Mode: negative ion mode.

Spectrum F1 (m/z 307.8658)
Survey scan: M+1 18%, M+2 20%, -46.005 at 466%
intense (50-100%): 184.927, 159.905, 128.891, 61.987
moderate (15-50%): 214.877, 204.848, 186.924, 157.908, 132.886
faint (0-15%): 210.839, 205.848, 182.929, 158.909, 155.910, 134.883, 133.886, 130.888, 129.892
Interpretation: Likely inorganic or metal-containing ion. RT = 7.3 min Energy setting: 40.

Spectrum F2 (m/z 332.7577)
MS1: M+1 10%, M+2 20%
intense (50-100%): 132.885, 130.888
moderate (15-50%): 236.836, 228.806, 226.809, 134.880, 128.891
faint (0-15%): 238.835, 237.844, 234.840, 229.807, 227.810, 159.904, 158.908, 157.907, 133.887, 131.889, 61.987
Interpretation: Likely inorganic or metal-containing ion. RT = 7.4 min Energy setting: 40.

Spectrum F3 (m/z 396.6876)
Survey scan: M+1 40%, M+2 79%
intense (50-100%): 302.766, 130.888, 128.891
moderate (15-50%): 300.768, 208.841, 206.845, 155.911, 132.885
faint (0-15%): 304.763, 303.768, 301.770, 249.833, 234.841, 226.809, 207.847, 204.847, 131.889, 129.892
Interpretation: Likely inorganic or metal-containing ion. RT = 7.4 min Energy setting: 40.

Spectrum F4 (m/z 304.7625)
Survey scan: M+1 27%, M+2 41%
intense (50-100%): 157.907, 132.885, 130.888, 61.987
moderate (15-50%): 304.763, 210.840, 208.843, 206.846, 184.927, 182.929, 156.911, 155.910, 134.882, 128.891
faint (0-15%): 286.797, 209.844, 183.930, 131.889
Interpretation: Likely inorganic or metal-containing ion. RT = 7.4 min Energy setting: 40.

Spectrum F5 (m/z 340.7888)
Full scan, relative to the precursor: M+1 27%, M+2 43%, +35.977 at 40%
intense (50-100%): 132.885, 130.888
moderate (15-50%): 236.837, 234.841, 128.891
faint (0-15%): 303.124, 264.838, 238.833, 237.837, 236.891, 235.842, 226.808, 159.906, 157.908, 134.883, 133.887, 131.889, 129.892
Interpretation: Likely inorganic or metal-containing ion. RT = 7.4 min Energy setting: 40.

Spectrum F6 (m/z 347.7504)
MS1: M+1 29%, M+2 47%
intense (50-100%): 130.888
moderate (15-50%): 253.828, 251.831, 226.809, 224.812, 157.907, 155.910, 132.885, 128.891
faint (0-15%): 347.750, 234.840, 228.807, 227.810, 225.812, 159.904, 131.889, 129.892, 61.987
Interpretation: Likely inorganic or metal-containing ion. RT = 7.4 min Energy setting: 40.

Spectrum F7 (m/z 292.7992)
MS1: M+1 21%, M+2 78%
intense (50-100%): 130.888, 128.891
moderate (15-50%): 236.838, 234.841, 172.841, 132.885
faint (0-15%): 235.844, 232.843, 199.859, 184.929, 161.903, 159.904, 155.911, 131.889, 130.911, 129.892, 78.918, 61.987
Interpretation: Likely inorganic or metal-containing ion. RT = 7.4 min Energy setting: 40.

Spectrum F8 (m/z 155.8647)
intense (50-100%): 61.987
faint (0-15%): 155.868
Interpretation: Likely inorganic or metal-containing ion. This scan alone may not settle the call. The spectrum may be mixed. RT = 7.4 min Energy setting: 40.

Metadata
Organism or sample type: Homo sapiens
Mass spectrometer: Thermo Q Exactive HF-X Orbitrap
Run details: method: negative ion mode; material: gastric cancer cells; genotype: ESRP1 knockdown (shRNA); strain: SNU-668 Erastin-resistant; treatment: Knockout; chromatography: Reversed phase; ACQUITY UPLC HSS T3 (100 x 2.1 mm, 1.8 µm)
Data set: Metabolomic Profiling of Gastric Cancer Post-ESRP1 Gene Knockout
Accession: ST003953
